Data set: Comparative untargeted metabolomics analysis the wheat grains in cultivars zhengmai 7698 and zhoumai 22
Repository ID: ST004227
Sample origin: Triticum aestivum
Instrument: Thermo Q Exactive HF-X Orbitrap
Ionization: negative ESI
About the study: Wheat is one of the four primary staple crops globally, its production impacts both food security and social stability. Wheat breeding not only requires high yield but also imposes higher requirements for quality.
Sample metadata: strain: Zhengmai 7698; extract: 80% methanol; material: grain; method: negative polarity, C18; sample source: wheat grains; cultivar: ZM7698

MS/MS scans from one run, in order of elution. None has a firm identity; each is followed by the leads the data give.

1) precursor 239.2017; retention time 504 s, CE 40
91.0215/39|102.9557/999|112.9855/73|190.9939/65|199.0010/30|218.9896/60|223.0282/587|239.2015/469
Ion formula C15H27O2-; adduct and structure open. This ion alone may not settle the call. Much of the strong signal is not assigned to this ion. The spectrum may be mixed.

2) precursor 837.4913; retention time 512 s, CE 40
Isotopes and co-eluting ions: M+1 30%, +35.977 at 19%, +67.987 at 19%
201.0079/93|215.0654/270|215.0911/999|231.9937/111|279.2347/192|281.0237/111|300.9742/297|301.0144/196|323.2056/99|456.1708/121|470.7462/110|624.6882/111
Best ion formula, uncertain: C43H75NaO12P-.
Peak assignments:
  323.2056: C15H31O7-
  300.9742: C10H6O9P-
  215.0911: C10H15O5-

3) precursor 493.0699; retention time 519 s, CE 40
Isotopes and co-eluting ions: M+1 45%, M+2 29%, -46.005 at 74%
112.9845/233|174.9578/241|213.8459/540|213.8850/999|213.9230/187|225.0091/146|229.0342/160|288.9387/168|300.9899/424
Reads as inorganic or metal-containing ion. (p = 0.65)

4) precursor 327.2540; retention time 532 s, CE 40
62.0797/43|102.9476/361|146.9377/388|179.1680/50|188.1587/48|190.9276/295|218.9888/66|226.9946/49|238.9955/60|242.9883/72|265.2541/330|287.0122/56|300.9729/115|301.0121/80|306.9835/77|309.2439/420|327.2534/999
Ion formula C19H35O4-; adduct and structure open. A better scan would help confirm this. The spectrum may be mixed.

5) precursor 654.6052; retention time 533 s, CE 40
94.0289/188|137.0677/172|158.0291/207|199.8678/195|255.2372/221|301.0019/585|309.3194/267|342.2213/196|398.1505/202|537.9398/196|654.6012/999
Best ion formula, uncertain: C40H80NO5-. The spectrum may be mixed.

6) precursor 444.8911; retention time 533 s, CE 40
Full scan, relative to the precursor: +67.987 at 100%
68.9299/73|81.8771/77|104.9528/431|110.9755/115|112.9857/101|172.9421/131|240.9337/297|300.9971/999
Reads as inorganic or metal-containing ion. (p = 0.65)

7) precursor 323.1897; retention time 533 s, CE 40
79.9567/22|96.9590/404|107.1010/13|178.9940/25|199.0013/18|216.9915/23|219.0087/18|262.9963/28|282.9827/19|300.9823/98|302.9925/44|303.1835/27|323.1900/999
Candidate ion formulas, none certain: C15H31O5S- (33% of fragment height). The spectrum may be mixed.

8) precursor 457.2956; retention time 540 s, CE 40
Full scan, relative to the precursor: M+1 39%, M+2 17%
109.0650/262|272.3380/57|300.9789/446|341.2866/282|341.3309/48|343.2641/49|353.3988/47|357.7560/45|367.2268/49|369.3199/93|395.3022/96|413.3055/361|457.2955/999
Best ion formula, uncertain: C28H41O5-.

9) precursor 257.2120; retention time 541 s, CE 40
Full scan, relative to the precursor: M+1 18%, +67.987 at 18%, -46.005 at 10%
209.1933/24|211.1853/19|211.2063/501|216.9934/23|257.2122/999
Candidate ion formulas, none certain: C15H29O3- (29% of fragment height). Neutral losses: CH2O2 to 211.2063.

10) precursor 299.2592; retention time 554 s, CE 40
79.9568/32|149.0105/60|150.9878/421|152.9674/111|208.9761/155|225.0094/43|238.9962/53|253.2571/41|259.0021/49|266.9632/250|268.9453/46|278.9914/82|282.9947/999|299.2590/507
Best ion formula, uncertain: C18H35O3-. This ion alone may not settle the call. The spectrum may be mixed.

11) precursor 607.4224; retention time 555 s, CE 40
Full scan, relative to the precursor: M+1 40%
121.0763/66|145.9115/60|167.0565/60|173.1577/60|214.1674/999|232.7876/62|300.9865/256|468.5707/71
Not annotated.

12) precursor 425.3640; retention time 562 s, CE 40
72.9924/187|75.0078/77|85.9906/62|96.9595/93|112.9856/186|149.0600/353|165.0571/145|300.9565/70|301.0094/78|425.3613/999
No annotation. The spectrum may be mixed.

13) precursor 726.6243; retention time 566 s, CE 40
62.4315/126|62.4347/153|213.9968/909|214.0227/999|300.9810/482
Best ion formula, uncertain: C43H84NO7-. This ion alone may not settle the call. Much of the strong signal is not assigned to this ion. The spectrum may be mixed.

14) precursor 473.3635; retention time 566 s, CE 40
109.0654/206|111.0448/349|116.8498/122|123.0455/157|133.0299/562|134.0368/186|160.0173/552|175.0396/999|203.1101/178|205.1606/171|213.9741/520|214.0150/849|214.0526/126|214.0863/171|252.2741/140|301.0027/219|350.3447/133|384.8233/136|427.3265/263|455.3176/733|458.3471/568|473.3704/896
Unknown. The spectrum may be mixed.

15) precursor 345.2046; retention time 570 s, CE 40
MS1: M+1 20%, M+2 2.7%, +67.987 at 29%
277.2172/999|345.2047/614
Ion formula C19H30NaO4-; adduct and structure open. This ion alone may not settle the call.

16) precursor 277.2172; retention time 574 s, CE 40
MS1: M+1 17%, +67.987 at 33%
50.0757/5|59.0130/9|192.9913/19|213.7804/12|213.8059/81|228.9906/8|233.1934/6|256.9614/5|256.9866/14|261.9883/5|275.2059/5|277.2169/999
Best ion formula, uncertain: C18H29O2-.
